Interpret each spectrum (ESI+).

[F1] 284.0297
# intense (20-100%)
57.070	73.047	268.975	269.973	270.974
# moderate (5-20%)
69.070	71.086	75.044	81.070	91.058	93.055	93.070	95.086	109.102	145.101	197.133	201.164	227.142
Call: Low-mass fragments fit 93.055 C3H9O3+, 81.070 C6H9+, 75.044 C3H7O2+, 71.086 C5H11+, 69.070 C5H9+. Formula: undetermined. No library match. Observed at 15.9 min.

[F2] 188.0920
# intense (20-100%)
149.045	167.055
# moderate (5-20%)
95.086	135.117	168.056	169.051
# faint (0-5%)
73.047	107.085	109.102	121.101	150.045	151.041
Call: Reads as siloxane background ion. Observed at 15.9 min.

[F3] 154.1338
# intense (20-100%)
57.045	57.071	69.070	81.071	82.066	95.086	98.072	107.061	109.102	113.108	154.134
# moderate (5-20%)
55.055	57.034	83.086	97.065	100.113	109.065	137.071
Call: Ion formula probably C8H16N3+. Observed at 15.9 min.
Fragment ions: 55.055: C4H7+ (C4H9N3 lost); 57.045: C2H5N2+ (C6H11N lost); 57.071: C4H9+ (C4H7N3 lost); 69.070: C5H9+ (C3H7N3 lost); 81.071: C6H9+ (C2H7N3 lost); 82.066: C5H8N+ (C3H8N2 lost); 83.086: C6H11+ (C2H5N3 lost); 95.086: C7H11+ (CH5N3 lost); 98.072: C4H8N3+ (C4H8 lost); 100.113: C6H14N+ (C2H2N2 lost); 113.108: C6H13N2+ (C2H3N lost); 154.134: C8H16N3+ precursor

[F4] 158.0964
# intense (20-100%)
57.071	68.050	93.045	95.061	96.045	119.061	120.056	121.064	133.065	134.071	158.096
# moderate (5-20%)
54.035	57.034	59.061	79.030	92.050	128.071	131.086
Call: Mass differences fit HCN to 131.086. Low-mass fragments fit 131.086 C10H11+, 92.050 C6H6N+. Formula: undetermined. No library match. Observed at 15.9 min.

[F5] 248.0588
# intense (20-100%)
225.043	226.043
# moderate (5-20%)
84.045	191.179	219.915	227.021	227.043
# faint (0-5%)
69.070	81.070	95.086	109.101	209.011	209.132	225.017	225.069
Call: Reads as siloxane background ion. Observed at 15.9 min.

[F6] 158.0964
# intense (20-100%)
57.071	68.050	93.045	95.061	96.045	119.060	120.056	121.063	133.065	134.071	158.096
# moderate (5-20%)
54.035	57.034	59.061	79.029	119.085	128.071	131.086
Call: Mass differences fit HCN to 131.086. Low-mass fragments fit 131.086 C10H11+. Formula: undetermined. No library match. Observed at 16.0 min.

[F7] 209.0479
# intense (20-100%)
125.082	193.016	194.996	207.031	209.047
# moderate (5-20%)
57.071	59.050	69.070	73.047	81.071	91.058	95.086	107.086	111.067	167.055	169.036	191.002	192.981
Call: Low-mass fragments fit 111.067 C4H7N4+, 69.070 C5H9+. Formula: undetermined. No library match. Observed at 16.0 min.

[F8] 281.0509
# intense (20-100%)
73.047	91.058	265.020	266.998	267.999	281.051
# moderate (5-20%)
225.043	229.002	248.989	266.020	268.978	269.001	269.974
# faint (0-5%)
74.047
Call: Reads as siloxane background ion. Observed at 15.9 min.

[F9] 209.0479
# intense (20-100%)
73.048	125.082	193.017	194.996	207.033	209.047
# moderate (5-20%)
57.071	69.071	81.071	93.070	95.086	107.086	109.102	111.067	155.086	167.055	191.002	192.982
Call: Low-mass fragments fit 111.067 C4H7N4+, 93.070 C7H9+. Formula: undetermined. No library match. Observed at 15.9 min.

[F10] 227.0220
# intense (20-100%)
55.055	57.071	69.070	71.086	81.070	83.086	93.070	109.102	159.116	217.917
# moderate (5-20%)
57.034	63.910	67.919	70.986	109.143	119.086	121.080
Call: Low-mass fragments fit 71.086 C5H11+, 69.070 C5H9+. Formula: undetermined. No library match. Observed at 15.9 min.

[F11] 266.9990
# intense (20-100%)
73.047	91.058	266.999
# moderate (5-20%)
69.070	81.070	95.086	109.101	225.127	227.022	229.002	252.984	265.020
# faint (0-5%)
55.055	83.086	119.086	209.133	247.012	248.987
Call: Low-mass fragments fit 55.055 C4H7+. Formula: undetermined. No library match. Observed at 15.9 min.

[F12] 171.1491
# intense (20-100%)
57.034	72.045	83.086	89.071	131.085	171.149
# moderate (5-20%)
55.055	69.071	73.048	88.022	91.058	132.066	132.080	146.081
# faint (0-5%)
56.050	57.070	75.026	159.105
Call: Likely formula C9H18N2O ([M+H]+, ion C9H19N2O+). Observed at 16.0 min.
Fragment ions: 55.055: C4H7+; 57.034: C3H5O+; 57.070: C4H9+; 69.071: C5H9+; 72.045: C3H6NO+ (C6H13N lost); 83.086: C6H11+ (C3H8N2O lost); 89.071: C3H9N2O+ (C6H10 lost); 171.149: C9H19N2O+ precursor

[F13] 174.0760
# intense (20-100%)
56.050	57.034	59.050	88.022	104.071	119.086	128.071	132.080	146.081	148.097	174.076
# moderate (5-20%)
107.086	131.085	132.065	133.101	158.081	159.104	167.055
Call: The ion is C7H12NO4+. Observed at 15.9 min.

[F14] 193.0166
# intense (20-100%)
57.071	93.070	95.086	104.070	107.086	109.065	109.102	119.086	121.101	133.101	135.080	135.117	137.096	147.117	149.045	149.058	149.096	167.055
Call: Formula: undetermined. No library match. Observed at 16.0 min.

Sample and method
Source given for the study: environmental samples
Mass spectrometer: Q Exactive HF
Study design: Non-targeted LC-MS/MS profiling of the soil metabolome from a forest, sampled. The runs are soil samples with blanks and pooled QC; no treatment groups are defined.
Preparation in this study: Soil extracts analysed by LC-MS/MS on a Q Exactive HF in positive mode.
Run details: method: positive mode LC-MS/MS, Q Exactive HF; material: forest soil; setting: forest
Title: Tuebingen Forest Soil Meta-Metabolome
Keywords: Soil, Meta-Metabolome
